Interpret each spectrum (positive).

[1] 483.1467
#1 110.996 [25]
#2 195.101 [999] (C11H15O3+)
#3 203.052 [50] (C6H12NaO6+)
#4 227.052 [51] (C8H12NaO6+)
#5 235.058 [122] (C10H12NaO5+)
#6 245.062 [196] (C8H14NaO7+)
#7 276.317 [28]
#8 289.052 [959] (C9H14NaO9+)
#9 312.312 [26]
#10 397.106 [97]
#11 423.671 [32]
#12 439.118 [115]
Call: Likely formula C20H28O12 ([M+Na]+, ion C20H28NaO12+). RT 5.3 min.

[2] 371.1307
#1 71.085 [33] (C5H11+)
#2 78.888 [31]
#3 89.059 [60] (C4H9O2+)
#4 123.883 [39]
#5 129.055 [35] (C6H9O3+)
#6 133.085 [44] (C6H13O3+)
#7 133.101 [287] (C10H13+)
#8 137.096 [156] (C9H13O+)
#9 159.003 [85]
#10 179.069 [34] (C10H11O3+)
#11 191.143 [57] (C13H19O+)
#12 245.100 [40]
#13 268.192 [57]
#14 271.043 [49] (C9H12NaO8+)
#15 285.130 [64] (C12H22NaO6+ loss of C3H2O3)
#16 312.088 [37]
#17 327.141 [570] (C14H24NaO7+ loss of CO2)
#18 334.743 [48]
#19 371.131 [999] (C15H24NaO9+ precursor)
Call: [M+Na]+ of C15H24O9; a weak lead is CCC=CCCOC1OC(COC(=O)CC(=O)O)C(O)C(O)C1O or something close to it. RT 5.6 min.
Candidates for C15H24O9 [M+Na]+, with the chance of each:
- CCC=CCCOC1OC(COC(=O)CC(=O)O)C(O)C(O)C1O (61%)
- not listed (39%)

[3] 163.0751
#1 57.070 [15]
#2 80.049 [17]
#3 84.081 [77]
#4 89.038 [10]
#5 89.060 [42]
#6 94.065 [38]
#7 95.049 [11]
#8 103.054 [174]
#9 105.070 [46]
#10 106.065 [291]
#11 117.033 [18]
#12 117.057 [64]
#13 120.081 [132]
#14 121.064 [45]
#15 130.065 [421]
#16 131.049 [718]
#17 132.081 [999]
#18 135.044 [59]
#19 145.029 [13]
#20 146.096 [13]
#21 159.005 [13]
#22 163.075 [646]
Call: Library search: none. Formula: undetermined. Losses from the precursor: CH4O to 131.049, C2H4O2 to 103.054. By mass alone: 106.065 C7H8N+, 103.054 C8H7+, 84.081 C5H10N+. RT 5.5 min.

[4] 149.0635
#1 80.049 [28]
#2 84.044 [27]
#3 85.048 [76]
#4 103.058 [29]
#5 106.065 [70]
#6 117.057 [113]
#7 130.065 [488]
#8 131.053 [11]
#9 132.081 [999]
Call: The ion is C5H10NO4+. The selected precursor is its M+1 isotope peak. RT 0.9 min.

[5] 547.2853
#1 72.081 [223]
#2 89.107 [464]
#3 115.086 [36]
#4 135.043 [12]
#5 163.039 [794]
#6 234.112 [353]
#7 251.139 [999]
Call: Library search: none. Formula: undetermined. By mass alone: 89.107 C4H13N2+, 72.081 C4H10N+. RT 2.9 min.

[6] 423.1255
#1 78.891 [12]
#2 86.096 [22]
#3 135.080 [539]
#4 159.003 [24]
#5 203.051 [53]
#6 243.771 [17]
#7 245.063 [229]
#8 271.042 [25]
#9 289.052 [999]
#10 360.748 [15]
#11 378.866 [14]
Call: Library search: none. Formula: undetermined. By mass alone: 135.080 C9H11O+. RT 5.5 min.

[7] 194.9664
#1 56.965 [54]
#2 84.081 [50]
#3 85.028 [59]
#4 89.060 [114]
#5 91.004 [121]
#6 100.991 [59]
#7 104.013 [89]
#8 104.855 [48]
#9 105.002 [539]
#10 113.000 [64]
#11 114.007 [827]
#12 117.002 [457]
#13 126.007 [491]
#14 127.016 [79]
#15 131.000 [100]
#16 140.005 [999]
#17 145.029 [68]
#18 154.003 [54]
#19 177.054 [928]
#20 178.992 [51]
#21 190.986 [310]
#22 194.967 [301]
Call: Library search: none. Formula: undetermined. RT 1.0 min.

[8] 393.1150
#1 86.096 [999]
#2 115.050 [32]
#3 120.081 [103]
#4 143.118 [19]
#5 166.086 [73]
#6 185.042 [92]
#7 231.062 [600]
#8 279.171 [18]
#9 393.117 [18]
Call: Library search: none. Formula: undetermined. Losses from the precursor: C6H10O5 to 231.062. By mass alone: 166.086 C9H12NO2+, 120.081 C8H10N+, 86.096 C5H12N+. RT 4.9 min.

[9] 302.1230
#1 61.028 [68] (C2H5O2+)
#2 69.033 [93] (C4H5O+)
#3 72.081 [48]
#4 73.028 [23]
#5 79.054 [67] (C6H7+)
#6 81.033 [25]
#7 85.028 [999] (C4H5O2+)
#8 86.096 [17]
#9 87.044 [18]
#10 91.039 [113] (C3H7O3+)
#11 97.028 [265] (C5H5O2+)
#12 99.044 [21]
#13 105.033 [46] (C7H5O+)
#14 109.029 [80] (C6H5O2+)
#15 123.044 [423] (C7H7O2+)
#16 127.039 [344] (C6H7O3+)
#17 132.101 [18]
#18 143.117 [46]
#19 145.049 [399] (C6H9O4+)
#20 159.002 [20]
#21 163.060 [17]
#22 182.082 [21]
Call: [M+NH4]+ of C13H16O7; a weak lead is Benzoyl-beta-D-glucoside, O=C(OC1OC(CO)C(O)C(O)C1O)c1ccccc1 or something close to it. Likely class: Organooxygen compounds. RT 4.1 min.
Candidates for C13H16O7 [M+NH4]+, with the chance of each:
- Benzoyl-beta-D-glucoside, O=C(OC1OC(CO)C(O)C(O)C1O)c1ccccc1 (70%)
- O=C(OC(CO)C1OC(O)C(O)C1O)c1ccccc1 (3%)
- not listed (27%)

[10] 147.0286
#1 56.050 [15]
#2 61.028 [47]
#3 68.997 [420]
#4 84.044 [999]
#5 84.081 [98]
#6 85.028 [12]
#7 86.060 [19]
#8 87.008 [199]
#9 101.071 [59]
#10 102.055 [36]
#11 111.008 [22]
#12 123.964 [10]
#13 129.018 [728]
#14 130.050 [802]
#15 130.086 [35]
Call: The ion is C5H7O5+. Possibly formed in the source. Some main peaks are unassigned, so the spectrum may be mixed. RT 1.3 min.

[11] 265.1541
#1 55.054 [38]
#2 72.081 [999] (C4H10N+)
#3 120.081 [96] (C8H10N+)
#4 145.029 [10]
#5 166.086 [136] (C9H12NO2+ loss of C5H9NO)
#6 177.054 [106] (C10H9O3+ loss of C4H12N2)
Call: [M+H]+ of C14H20N2O3; probably Valylphenylalanine, CC(C)C(N)C(=O)NC(Cc1ccccc1)C(=O)O or a near isomer. Likely class: Carboxylic acids and derivatives. RT 3.8 min.
Candidates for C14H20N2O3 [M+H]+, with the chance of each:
- Valylphenylalanine, CC(C)C(N)C(=O)NC(Cc1ccccc1)C(=O)O (77%)
- not listed (23%)

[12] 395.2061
#1 56.915 [58]
#2 69.034 [64] (C4H5O+)
#3 70.065 [55]
#4 85.028 [319] (C4H5O2+)
#5 97.029 [73] (C5H5O2+)
#6 103.038 [56] (C4H7O3+)
#7 106.098 [62]
#8 137.060 [78] (C8H9O2+)
#9 157.101 [74] (C12H13+)
#10 159.007 [69]
#11 215.142 [999] (C15H19O+)
#12 233.154 [604] (C15H21O2+)
#13 282.143 [84]
Call: Likely formula C21H30O7 ([M+H]+, ion C21H31O7+). RT 4.5 min.
Candidates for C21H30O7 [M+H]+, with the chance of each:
- Pteroside Z, Cc1cc2c(c(C)c1CCOC1OC(CO)C(O)C(O)C1O)C(=O)C(C)(C)C2 (20%)
- not listed (80%)

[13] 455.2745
#1 85.028 [12]
#2 132.081 [210] (C9H10N+)
#3 149.107 [498] (C9H13N2+)
#4 275.211 [999] (C17H27N2O+)
#5 293.222 [96] (C17H29N2O2+)
Call: Likely formula C23H38N2O7 ([M+H]+, ion C23H39N2O7+). RT 5.4 min.

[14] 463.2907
#1 84.081 [98] (C5H10N+)
#2 86.096 [123] (C5H12N+)
#3 99.044 [43] (C5H7O2+)
#4 120.081 [837] (C8H10N+)
#5 127.039 [45] (C6H7O3+)
#6 128.107 [114] (C7H14NO+)
#7 129.102 [280] (C6H13N2O+)
#8 139.076 [44] (C8H11O2+)
#9 144.102 [386] (C7H14NO2+)
#10 159.004 [60]
#11 161.128 [515] (C7H17N2O2+)
#12 181.086 [46] (C10H13O3+)
#13 188.151 [109]
#14 191.070 [135] (C11H11O3+)
#15 200.151 [89]
#16 276.171 [55]
#17 303.085 [45]
#18 308.197 [263] (C16H26N3O3+)
#19 314.182 [45]
#20 345.057 [49]
#21 345.096 [999]
#22 371.112 [220]
Call: Likely formula C24H38N4O5 ([M+H]+, ion C24H39N4O5+). Likely class: Polypeptides. RT 5.6 min.
Candidates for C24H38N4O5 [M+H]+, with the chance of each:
- COC(=O)C(CCCCN)NC(=O)C(Cc1ccccc1)NC(=O)C(CC(C)C)NC(C)=O (in silico) (14%)
- CCC(C)C(NC(C)=O)C(=O)NC(Cc1ccccc1)C(=O)NC(CCCCN)C(=O)OC (in silico) (5%)
- not listed (81%)

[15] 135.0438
#1 59.947 [50]
#2 71.029 [59]
#3 73.065 [391]
#4 89.038 [420] (C7H5+ loss of CH2O2)
#5 90.017 [87]
#6 107.049 [99] (C7H7O+ loss of CO)
#7 107.086 [76]
#8 117.034 [366] (C8H5O+ loss of H2O)
#9 131.170 [52]
#10 135.044 [999] (C8H7O2+ precursor)
Call: The ion is C8H7O2+. A better scan would help confirm this. RT 3.9 min.

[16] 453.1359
#1 85.065 [15]
#2 95.086 [13]
#3 109.101 [12]
#4 121.101 [19]
#5 147.092 [18]
#6 159.005 [26]
#7 165.091 [648] (C10H13O2+)
#8 187.088 [13]
#9 203.053 [27]
#10 224.110 [17]
#11 227.052 [22]
#12 237.219 [20]
#13 245.062 [167] (C8H14NaO7+)
#14 255.232 [19]
#15 271.041 [24]
#16 289.052 [999] (C9H14NaO9+)
#17 291.206 [58]
#18 334.762 [18]
#19 367.105 [20]
#20 404.466 [19]
#21 423.691 [18]
Call: Likely formula C19H26O11 ([M+Na]+, ion C19H26NaO11+). RT 5.2 min.

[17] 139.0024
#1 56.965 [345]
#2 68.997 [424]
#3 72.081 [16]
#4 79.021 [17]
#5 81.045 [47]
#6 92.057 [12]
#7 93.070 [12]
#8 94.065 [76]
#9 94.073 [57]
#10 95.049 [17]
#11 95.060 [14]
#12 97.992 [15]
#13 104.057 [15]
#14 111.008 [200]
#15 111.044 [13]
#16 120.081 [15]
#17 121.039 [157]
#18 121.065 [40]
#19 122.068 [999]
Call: The ion is C6H3O4+. Possibly formed in the source. Some main peaks are unassigned, so the spectrum may be mixed. RT 1.3 min.

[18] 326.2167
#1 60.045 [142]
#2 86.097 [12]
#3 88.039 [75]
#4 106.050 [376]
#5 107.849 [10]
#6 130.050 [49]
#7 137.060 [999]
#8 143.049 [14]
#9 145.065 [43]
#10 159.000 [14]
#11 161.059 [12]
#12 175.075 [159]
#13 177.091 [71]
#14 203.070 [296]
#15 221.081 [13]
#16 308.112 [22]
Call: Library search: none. Tentative formulas, best first: C14H32NO7+ 0.86. Under C14H32NO7+: peaks explained: 177.091 C11H13O2+, 175.075 C11H11O2+, 145.065 C10H9O+, 137.060 C8H9O2+. RT 4.2 min.

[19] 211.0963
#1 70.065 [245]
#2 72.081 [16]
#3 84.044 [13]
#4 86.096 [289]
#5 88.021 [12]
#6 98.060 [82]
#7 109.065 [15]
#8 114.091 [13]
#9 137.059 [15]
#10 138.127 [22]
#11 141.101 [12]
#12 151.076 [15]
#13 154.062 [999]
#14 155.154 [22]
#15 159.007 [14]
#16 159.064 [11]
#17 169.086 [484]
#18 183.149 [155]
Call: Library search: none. Formula: undetermined. Losses from the precursor: C2H2O to 169.086. By mass alone: 169.086 C9H13O3+, 70.065 C4H8N+. RT 7.1 min.

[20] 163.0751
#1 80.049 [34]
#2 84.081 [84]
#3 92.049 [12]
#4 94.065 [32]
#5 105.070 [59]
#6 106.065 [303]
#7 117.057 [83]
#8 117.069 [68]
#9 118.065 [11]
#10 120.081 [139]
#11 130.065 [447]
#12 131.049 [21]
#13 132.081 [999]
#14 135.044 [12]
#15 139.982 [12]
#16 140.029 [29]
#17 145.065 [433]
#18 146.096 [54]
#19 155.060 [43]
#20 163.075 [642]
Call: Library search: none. Formula: undetermined. Losses from the precursor: H2O to 145.065. By mass alone: 117.069 C9H9+, 106.065 C7H8N+, 105.070 C8H9+, 84.081 C5H10N+. RT 6.0 min.

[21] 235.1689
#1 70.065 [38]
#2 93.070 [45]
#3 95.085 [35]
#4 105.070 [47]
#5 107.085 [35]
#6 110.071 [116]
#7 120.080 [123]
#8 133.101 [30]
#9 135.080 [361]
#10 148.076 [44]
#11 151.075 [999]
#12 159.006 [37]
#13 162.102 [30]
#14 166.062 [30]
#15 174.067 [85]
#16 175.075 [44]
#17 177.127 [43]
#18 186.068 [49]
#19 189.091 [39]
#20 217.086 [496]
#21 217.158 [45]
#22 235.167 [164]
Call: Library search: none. Formula: undetermined. By mass alone: 151.075 C9H11O2+, 135.080 C9H11O+. RT 5.9 min.

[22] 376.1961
#1 69.033 [12]
#2 85.028 [133] (C4H5O2+)
#3 91.039 [12]
#4 97.028 [31]
#5 125.059 [21]
#6 127.039 [38]
#7 137.060 [999] (C8H9O2+)
#8 145.049 [45] (C6H9O4+)
#9 147.080 [165] (C10H11O+)
#10 155.070 [12]
#11 163.039 [13]
#12 179.106 [196] (C11H15O2+)
#13 197.081 [17]
Call: [M+NH4]+ of C17H26O8; a weak lead is COc1cc(CCC(C)O)ccc1OC1OC(CO)C(O)C(O)C1O or something close to it. Likely class: Organooxygen compounds. RT 4.1 min.
Candidates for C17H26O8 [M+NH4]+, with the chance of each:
- COc1cc(CCC(C)O)ccc1OC1OC(CO)C(O)C(O)C1O (35%)
- not listed (65%)

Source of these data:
Species: Nicotiana benthamiana
Acquired on: Q Exactive
Genotype: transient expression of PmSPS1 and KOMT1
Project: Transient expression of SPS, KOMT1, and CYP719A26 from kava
Keywords: PmCYP719A26, kava
Repository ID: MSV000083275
